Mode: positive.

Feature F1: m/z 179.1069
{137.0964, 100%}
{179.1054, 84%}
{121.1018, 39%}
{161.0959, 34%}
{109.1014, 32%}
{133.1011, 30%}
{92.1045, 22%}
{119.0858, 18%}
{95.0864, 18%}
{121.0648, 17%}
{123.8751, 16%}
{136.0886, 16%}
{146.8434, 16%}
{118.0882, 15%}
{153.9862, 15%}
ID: Mass differences fit C2H2O to 137.0964, CH2O2 to 133.1011, C2H4O2 to 119.0858. Small ions: 121.1018 C9H13+, 119.0858 C9H11+, 109.1014 C8H13+, 95.0864 C7H11+. Formula: undetermined. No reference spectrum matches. It comes off at 2.0 min. Energy setting: 30.

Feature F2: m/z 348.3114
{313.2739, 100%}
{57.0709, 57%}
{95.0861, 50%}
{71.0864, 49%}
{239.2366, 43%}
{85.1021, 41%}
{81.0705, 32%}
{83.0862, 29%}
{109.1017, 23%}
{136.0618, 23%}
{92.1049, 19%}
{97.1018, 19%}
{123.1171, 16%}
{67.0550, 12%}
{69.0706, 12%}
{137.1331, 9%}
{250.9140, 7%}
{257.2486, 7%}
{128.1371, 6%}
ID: Composition C19H42NO4+; not identified further. Likely class: Glycerolipids. It comes off at 2.0 min. Energy setting: 30.
Peaks:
  57.0709 C4H9+
  67.0550 C5H7+
  69.0706 C5H9+
  71.0864 C5H11+
  81.0705 C6H9+
  83.0862 C6H11+
  85.1021 C6H13+
  95.0861 C7H11+
  97.1018 C7H13+
  109.1017 C8H13+
  123.1171 C9H15+
  137.1331 C10H17+
  257.2486 C16H33O2+

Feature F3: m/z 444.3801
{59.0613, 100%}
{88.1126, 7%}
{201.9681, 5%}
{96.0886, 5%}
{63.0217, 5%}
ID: Ranked ion formulas (unconfirmed): C24H50N3O4+ (score 0.65, explains 65%). Top candidate: [M+H]+ of C24H49N3O4. Assuming C24H50N3O4+: peaks explained: 88.1126 C5H14N+, 59.0613 C2H7N2+. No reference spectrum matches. It comes off at 2.0 min. Energy setting: 30.

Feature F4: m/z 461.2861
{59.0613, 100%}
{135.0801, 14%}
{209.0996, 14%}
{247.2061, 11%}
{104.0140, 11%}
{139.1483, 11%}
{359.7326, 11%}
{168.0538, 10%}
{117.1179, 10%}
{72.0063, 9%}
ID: Small ions: 139.1483 C10H19+, 59.0613 C2H7N2+. Formula: undetermined. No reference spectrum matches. The spectrum may be mixed. It comes off at 2.1 min. Energy setting: 30.

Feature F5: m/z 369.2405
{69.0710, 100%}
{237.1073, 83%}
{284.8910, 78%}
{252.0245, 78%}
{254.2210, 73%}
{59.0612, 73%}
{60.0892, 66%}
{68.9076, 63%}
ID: Composition C19H38KO4+; not identified further. This ion alone may not settle the call. Some main peaks are unassigned, so the spectrum may be mixed. It comes off at 2.1 min. Energy setting: 30.

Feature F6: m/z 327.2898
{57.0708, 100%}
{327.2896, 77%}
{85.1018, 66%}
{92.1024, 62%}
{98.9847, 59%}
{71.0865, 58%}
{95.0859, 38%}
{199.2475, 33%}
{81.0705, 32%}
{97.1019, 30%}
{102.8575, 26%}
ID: Tentative composition C20H39O3+. This scan alone may not settle the call. It comes off at 2.1 min. Energy setting: 30.
Peaks:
  57.0708 C4H9+
  71.0865 C5H11+
  81.0705 C6H9+
  85.1018 C6H13+
  95.0859 C7H11+
  97.1019 C7H13+
  327.2896 C20H39O3+ precursor

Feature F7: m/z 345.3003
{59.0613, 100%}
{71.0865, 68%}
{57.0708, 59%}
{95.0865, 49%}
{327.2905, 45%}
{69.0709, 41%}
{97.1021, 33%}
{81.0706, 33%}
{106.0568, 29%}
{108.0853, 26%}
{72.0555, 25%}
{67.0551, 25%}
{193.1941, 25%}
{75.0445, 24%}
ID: Composition C20H41O4+; not identified further. It comes off at 2.1 min. Energy setting: 30.
Peaks:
  57.0708 C4H9+
  67.0551 C5H7+
  69.0709 C5H9+
  71.0865 C5H11+
  75.0445 C3H7O2+
  81.0706 C6H9+
  95.0865 C7H11+
  97.1021 C7H13+
  327.2905 C20H39O3+

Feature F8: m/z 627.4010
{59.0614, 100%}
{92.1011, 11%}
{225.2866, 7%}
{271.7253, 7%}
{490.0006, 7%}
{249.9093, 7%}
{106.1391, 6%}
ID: Small ions: 59.0614 C2H7N2+. Ranked ion formulas (unconfirmed): C36H55N2O7+ (score 0.09, explains 38%). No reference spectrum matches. It comes off at 2.1 min. Energy setting: 30.

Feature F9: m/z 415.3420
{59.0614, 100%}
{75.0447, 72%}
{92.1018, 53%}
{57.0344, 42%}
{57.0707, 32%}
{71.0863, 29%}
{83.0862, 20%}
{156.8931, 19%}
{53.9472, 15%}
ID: Likely formula C24H46O5 ([M+H]+, ion C24H47O5+). It comes off at 2.1 min. Energy setting: 30.
Peaks:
  57.0344 C3H5O+
  57.0707 C4H9+
  71.0863 C5H11+
  75.0447 C3H7O2+
  83.0862 C6H11+

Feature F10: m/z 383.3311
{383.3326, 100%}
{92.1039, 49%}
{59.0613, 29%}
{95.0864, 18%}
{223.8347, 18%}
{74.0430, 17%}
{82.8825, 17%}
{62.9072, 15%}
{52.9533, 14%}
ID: Composition C27H43O+; not identified further. This ion alone may not settle the call. Some main peaks are unassigned, so the spectrum may be mixed. The spectrum may be mixed. It comes off at 2.1 min. Energy setting: 30.

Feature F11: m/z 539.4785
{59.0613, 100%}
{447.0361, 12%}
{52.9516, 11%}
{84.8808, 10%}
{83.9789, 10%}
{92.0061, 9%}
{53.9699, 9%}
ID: Small ions: 59.0613 C2H7N2+. Ranked ion formulas (unconfirmed): C32H63N2O4+ (score 0.27, explains 34%). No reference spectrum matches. It comes off at 2.1 min. Energy setting: 30.

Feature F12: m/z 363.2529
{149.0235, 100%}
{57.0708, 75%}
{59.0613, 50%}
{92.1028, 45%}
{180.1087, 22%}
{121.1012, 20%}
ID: [M+H]+ of C22H34O4; a weak lead is Diheptyl phthalate, CCCCCCCOC(=O)c1ccccc1C(=O)OCCCCCCC or something close to it. Likely class: Benzene and substituted derivatives. It comes off at 2.1 min. Energy setting: 30.
Peaks:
  57.0708 C4H9+
  121.1012 C9H13+
  149.0235 C8H5O3+
Structure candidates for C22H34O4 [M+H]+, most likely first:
  Diisoheptyl phthalate, CC(C)CCCCOC(=O)c1ccccc1C(=O)OCCCCC(C)C (0.30)
  Diheptyl phthalate, CCCCCCCOC(=O)c1ccccc1C(=O)OCCCCCCC (0.18)
  none of these (0.52)

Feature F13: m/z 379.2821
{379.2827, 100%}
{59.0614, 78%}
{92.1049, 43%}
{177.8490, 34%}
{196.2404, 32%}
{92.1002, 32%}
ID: Composition C21H40NaO4+; not identified further. This ion alone may not settle the call. Some main peaks are unassigned, so the spectrum may be mixed. It comes off at 2.1 min. Energy setting: 30.

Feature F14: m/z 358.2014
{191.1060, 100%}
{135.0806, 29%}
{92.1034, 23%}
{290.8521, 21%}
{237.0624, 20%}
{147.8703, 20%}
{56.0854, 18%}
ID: Composition C21H28NO4+; not identified further. This scan alone may not settle the call. It comes off at 2.1 min. Energy setting: 30.

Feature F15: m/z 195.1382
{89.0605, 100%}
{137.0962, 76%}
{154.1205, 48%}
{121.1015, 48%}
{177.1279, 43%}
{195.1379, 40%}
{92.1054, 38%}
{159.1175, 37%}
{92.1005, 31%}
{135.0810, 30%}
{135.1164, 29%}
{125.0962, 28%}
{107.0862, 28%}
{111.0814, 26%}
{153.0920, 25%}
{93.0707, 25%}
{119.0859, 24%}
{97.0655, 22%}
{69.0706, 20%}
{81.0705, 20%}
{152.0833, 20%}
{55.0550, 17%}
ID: Likely formula C12H18O2 ([M+H]+, ion C12H19O2+). The spectrum may be mixed. It comes off at 2.1 min. Energy setting: 30.
Peaks:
  55.0550 C4H7+
  69.0706 C5H9+
  81.0705 C6H9+
  93.0707 C7H9+
  97.0655 C6H9O+
  107.0862 C8H11+
  111.0814 C7H11O+
  119.0859 C9H11+
  121.1015 C9H13+
  125.0962 C8H13O+
  135.0810 C9H11O+
  137.0962 C9H13O+
  152.0833 C9H12O2+•
  153.0920 C9H13O2+
  159.1175 C12H15+
  177.1279 C12H17O+
  195.1379 C12H19O2+ precursor
Structure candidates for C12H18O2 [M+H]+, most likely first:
  C=C(C)C1CC=C(C)C(OC(C)=O)C1 (0.21)
  none of these (0.79)

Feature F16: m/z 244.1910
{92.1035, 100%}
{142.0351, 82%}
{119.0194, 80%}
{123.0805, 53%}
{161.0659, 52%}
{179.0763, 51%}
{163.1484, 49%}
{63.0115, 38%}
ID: Tentative composition C13H26NO3+. This scan alone may not settle the call. Some main peaks are unassigned, so the spectrum may be mixed. It comes off at 2.1 min. Energy setting: 30.

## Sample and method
Sample origin: Homo sapiens
MS platform: Thermo Q Exactive Orbitrap
Strain: A375
Material: melanoma cells
Method: positive ion mode, C18 reversed phase
Extract: methanol
This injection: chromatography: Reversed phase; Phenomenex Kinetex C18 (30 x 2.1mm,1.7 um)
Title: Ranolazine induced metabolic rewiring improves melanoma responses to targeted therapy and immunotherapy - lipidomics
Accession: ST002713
